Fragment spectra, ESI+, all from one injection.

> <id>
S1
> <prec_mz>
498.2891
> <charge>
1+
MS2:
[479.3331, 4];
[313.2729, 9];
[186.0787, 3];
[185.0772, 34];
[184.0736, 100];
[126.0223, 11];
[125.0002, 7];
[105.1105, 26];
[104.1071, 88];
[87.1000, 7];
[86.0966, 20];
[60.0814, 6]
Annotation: Low-mass fragments fit 104.1071 C5H14NO+, 86.0966 C5H12N+, 60.0814 C3H10N+. Formula: undetermined. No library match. Eluted at 397 s.

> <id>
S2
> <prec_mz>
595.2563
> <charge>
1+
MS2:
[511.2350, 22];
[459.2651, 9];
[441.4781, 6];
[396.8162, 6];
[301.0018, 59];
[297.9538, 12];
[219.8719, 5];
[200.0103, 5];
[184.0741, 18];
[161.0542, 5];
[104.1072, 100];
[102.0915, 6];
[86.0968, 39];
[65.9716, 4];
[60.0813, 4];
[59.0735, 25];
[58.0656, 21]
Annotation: Low-mass fragments fit 104.1072 C5H14NO+, 102.0915 C5H12NO+, 86.0968 C5H12N+, 58.0656 C3H8N+. Formula: undetermined. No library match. Eluted at 370 s.

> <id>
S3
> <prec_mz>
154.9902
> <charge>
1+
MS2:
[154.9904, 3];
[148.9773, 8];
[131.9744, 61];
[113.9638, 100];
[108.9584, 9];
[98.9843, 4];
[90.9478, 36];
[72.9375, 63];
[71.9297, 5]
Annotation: Likely inorganic or metal-containing ion. Eluted at 378 s.

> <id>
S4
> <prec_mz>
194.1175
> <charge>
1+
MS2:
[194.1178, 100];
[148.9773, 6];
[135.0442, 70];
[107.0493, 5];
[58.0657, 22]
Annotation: Tentatively (4-carboxyphenyl)methyl-trimethylazanium, C[N+](C)(C)Cc1ccc(C(=O)O)cc1 (C11H16NO2, [M]+). Eluted at 376 s.
Possible structures for C11H16NO2 [M]+ (probability): 0.57 (4-carboxyphenyl)methyl-trimethylazanium, C[N+](C)(C)Cc1ccc(C(=O)O)cc1; 0.06 (3-carboxyphenyl)methyl-trimethylazanium, C[N+](C)(C)Cc1cccc(C(=O)O)c1; 0.37 other
Peak assignments: 194.1178 precursor; 135.0442 C8H7O2+ (C3H9N lost); 107.0493 C7H7O+ (C4H9NO lost); 58.0657 C3H8N+

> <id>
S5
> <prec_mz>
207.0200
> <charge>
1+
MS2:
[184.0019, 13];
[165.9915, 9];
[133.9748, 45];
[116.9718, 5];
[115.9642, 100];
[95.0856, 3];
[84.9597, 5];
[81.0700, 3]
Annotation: Likely inorganic or metal-containing ion. This scan alone may not settle the call. Eluted at 392 s.

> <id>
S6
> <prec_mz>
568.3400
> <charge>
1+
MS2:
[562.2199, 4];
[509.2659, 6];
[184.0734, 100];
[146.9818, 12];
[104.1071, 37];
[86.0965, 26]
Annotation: Probably LPC 22:6, C30H50NO7P, as [M+H]+. Eluted at 380 s.
Peak assignments: 509.2659 C27H42O7P+ (C3H9N lost); 184.0734 C5H15NO4P+; 104.1071 C5H14NO+; 86.0965 C5H12N+

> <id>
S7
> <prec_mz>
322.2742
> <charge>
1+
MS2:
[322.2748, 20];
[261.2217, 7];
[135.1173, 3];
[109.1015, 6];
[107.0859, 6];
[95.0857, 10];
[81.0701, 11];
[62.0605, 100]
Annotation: Tentatively the lipid NAE 18:3 (C20H35NO2, [M+H]+). Eluted at 387 s.
Peak assignments: 322.2748 precursor; 261.2217 C18H29O+ (C2H7NO lost); 109.1015 C8H13+; 107.0859 C8H11+; 95.0857 C7H11+; 81.0701 C6H9+; 62.0605 C2H8NO+

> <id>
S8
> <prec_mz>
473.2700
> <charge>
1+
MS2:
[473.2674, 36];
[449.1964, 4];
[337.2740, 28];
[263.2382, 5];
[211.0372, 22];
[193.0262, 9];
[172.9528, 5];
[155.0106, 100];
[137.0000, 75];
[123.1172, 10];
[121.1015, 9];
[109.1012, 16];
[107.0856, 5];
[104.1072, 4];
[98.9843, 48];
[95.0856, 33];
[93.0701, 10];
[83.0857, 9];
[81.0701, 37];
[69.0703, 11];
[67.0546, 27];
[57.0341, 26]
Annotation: Low-mass fragments fit 123.1172 C9H15+, 121.1015 C9H13+, 109.1012 C8H13+, 95.0856 C7H11+, 93.0701 C7H9+, 83.0857 C6H11+, 81.0701 C6H9+, 69.0703 C5H9+, 67.0546 C5H7+, 57.0341 C3H5O+. Formula: undetermined. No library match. Eluted at 371 s.

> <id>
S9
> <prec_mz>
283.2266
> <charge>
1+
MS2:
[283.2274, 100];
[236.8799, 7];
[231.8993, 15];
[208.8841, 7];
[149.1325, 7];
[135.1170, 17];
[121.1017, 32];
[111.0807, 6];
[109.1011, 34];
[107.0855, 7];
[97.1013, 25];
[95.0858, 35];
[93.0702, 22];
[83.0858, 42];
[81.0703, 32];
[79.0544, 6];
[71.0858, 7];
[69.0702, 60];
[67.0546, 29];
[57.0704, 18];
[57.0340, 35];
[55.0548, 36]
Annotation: Tentatively the lipid MG 14:1 (C17H32O4, [M+H-H2O]+). Eluted at 376 s.
Peak assignments: 283.2274 precursor; 149.1325 C11H17+; 135.1170 C10H15+; 121.1017 C9H13+; 111.0807 C7H11O+; 109.1011 C8H13+; 107.0855 C8H11+; 97.1013 C7H13+; 95.0858 C7H11+; 93.0702 C7H9+; 83.0858 C6H11+; 81.0703 C6H9+; 79.0544 C6H7+; 71.0858 C5H11+; 69.0702 C5H9+; 67.0546 C5H7+; 57.0704 C4H9+; 57.0340 C3H5O+; 55.0548 C4H7+

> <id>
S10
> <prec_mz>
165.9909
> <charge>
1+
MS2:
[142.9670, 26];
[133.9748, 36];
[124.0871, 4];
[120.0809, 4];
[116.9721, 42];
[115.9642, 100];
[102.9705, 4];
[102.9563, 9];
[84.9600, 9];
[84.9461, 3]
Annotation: Likely inorganic or metal-containing ion. Eluted at 388 s.

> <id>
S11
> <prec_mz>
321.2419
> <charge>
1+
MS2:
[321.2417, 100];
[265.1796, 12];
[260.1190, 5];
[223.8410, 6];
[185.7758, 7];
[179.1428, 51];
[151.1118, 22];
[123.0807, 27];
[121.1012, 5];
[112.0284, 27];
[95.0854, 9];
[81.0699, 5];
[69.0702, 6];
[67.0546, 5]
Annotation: Ion formula probably C20H33O3+. Eluted at 378 s.
Peak assignments: 321.2417 precursor; 265.1796 C16H25O3+ (C4H8 lost); 179.1428 C12H19O+; 151.1118 C10H15O+; 123.0807 C8H11O+; 121.1012 C9H13+; 95.0854 C7H11+; 81.0699 C6H9+; 69.0702 C5H9+; 67.0546 C5H7+

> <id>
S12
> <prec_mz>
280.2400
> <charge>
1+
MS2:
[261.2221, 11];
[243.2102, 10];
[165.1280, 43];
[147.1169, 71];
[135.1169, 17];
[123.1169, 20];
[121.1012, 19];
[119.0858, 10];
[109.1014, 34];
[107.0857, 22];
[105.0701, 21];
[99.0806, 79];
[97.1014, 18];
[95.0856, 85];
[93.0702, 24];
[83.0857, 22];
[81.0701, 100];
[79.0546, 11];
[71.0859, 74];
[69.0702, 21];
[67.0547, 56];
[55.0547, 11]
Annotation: Low-mass fragments fit 165.1280 C11H17O+, 147.1169 C11H15+, 135.1169 C10H15+, 123.1169 C9H15+, 121.1012 C9H13+, 119.0858 C9H11+, 109.1014 C8H13+, 107.0857 C8H11+, 105.0701 C8H9+, 99.0806 C6H11O+, 97.1014 C7H13+, 95.0856 C7H11+, 93.0702 C7H9+, 83.0857 C6H11+, 81.0701 C6H9+, 79.0546 C6H7+, 71.0859 C5H11+, 69.0702 C5H9+, 67.0547 C5H7+, 55.0547 C4H7+. Formula: undetermined. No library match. Eluted at 397 s.

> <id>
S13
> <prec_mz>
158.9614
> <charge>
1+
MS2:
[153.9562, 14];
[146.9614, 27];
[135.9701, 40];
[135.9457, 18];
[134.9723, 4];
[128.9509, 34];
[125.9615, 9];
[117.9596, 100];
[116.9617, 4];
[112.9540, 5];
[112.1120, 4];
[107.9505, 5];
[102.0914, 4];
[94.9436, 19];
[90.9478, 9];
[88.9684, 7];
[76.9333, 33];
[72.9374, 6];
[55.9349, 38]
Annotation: Likely inorganic or metal-containing ion. Eluted at 390 s.

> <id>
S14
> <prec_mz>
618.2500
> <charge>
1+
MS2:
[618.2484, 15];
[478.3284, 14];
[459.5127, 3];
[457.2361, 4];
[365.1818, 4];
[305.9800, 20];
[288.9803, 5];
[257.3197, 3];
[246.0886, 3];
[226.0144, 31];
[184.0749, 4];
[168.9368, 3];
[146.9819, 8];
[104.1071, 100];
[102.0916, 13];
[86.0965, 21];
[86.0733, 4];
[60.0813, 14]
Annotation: Low-mass fragments fit 104.1071 C5H14NO+, 102.0916 C5H12NO+, 86.0965 C5H12N+, 60.0813 C3H10N+. Formula: undetermined. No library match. Eluted at 369 s.

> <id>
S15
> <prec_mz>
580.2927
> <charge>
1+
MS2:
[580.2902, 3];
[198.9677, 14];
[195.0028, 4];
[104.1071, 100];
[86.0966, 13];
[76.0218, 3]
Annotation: Low-mass fragments fit 104.1071 C5H14NO+, 86.0966 C5H12N+. Formula: undetermined. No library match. Eluted at 373 s.

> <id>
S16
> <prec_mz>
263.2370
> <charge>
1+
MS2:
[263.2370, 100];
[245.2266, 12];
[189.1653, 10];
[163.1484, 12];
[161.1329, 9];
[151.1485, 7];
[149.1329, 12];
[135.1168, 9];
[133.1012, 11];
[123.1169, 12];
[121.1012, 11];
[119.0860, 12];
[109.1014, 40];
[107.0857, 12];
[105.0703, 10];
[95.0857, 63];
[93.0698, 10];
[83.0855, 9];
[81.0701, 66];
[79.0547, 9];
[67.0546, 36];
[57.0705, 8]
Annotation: The ion is C18H31O+. Eluted at 397 s.
Peak assignments: 263.2370 precursor; 245.2266 C18H29+ (H2O lost); 163.1484 C12H19+; 161.1329 C12H17+; 151.1485 C11H19+; 149.1329 C11H17+; 135.1168 C10H15+; 133.1012 C10H13+; 123.1169 C9H15+; 121.1012 C9H13+; 119.0860 C9H11+; 109.1014 C8H13+; 107.0857 C8H11+; 105.0703 C8H9+; 95.0857 C7H11+; 93.0698 C7H9+; 83.0855 C6H11+; 81.0701 C6H9+; 79.0547 C6H7+; 67.0546 C5H7+; 57.0705 C4H9+

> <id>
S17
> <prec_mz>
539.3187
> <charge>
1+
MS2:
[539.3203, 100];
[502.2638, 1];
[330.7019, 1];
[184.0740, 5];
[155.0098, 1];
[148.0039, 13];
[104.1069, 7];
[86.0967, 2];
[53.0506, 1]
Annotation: Tentatively the lipid PE 20:1;O (C25H48NO9P, [M+H]+). The selected precursor is its M+1 isotope peak. Eluted at 376 s.

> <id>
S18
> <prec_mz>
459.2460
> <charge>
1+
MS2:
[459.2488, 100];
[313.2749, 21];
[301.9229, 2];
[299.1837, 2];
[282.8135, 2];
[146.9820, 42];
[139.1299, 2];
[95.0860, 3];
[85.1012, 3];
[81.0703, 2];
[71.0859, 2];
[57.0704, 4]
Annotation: Ion formula probably C21H41NaO7P+. Likely class: Glycerophospholipids. Eluted at 369 s.
Possible structures for C21H41O7P [M+Na]+ (probability): 0.12 CCCCCCCCCCCCCCCC(=O)OCC(O)COP1(=O)OCCO1 (in silico); 0.88 other
Peak assignments: 459.2488 precursor; 313.2749 C19H37O3+; 146.9820 C2H5NaO4P+; 95.0860 C7H11+; 85.1012 C6H13+; 81.0703 C6H9+; 71.0859 C5H11+; 57.0704 C4H9+

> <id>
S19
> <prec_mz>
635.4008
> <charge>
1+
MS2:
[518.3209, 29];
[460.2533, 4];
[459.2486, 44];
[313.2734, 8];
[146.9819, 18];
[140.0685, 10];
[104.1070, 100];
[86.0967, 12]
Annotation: Low-mass fragments fit 104.1070 C5H14NO+, 86.0967 C5H12N+. Formula: undetermined. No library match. Eluted at 370 s.

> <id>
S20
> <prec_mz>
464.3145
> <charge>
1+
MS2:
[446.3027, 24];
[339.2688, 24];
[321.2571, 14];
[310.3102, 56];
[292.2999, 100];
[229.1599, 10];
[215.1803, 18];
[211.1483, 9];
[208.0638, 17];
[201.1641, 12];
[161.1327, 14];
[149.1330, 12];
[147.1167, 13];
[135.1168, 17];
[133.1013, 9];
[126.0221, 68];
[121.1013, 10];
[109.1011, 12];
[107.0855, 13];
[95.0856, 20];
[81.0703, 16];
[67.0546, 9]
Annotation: Probably LPE O-18:2, C23H46NO6P, as [M+H]+. Eluted at 387 s.
Peak assignments: 446.3027 C23H45NO5P+ (H2O lost); 321.2571 C17H38O3P+; 310.3102 C20H40NO+; 292.2999 C20H38N+; 229.1599 C16H21O+; 215.1803 C16H23+; 211.1483 C16H19+; 201.1641 C15H21+; 161.1327 C12H17+; 149.1330 C11H17+; 147.1167 C11H15+; 135.1168 C10H15+; 133.1013 C10H13+; 121.1013 C9H13+; 109.1011 C8H13+; 107.0855 C8H11+; 95.0856 C7H11+; 81.0703 C6H9+; 67.0546 C5H7+

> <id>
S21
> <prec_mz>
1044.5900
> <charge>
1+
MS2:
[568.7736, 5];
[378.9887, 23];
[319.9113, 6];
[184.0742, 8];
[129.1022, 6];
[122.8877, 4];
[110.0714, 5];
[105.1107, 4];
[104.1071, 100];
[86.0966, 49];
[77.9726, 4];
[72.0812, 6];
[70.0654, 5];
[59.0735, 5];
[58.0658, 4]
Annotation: Low-mass fragments fit 104.1071 C5H14NO+, 86.0966 C5H12N+, 72.0812 C4H10N+. Formula: undetermined. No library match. Eluted at 371 s.

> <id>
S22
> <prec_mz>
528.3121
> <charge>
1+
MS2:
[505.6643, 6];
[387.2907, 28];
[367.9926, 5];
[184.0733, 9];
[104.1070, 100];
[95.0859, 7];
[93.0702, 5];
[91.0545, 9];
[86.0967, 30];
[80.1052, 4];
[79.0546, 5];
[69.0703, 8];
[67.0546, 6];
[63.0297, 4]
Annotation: Low-mass fragments fit 104.1070 C5H14NO+, 95.0859 C7H11+, 93.0702 C7H9+, 91.0545 C7H7+, 86.0967 C5H12N+, 79.0546 C6H7+, 69.0703 C5H9+, 67.0546 C5H7+. Tentative formulas, best first: C34H42NO4+ (82% of fragment height). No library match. Eluted at 374 s.

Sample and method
Source: Mus musculus
Mass spectrometer: Q Exactive
Method: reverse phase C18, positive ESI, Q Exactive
Extract: methanol-water (1:1)
Material: jejunum
Title: ABX 3D Mouse Plates 1-16
MassIVE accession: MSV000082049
